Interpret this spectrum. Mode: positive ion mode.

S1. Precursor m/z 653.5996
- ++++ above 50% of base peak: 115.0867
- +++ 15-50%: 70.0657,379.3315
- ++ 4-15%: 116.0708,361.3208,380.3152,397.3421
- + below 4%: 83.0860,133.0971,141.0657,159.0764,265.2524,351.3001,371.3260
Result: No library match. Formula: undetermined. Low-mass fragments fit 116.0708 C5H10NO2+, 115.0867 C5H11N2O+, 70.0657 C4H8N+. Retention 1570 s.

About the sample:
Organism or sample type: Olleya marilimosa
Instrument: Q Exactive Plus
Preparation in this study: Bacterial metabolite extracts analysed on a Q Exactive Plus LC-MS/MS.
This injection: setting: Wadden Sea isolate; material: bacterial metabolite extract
Study: microbeMASST submission MPI Bremen
Accession: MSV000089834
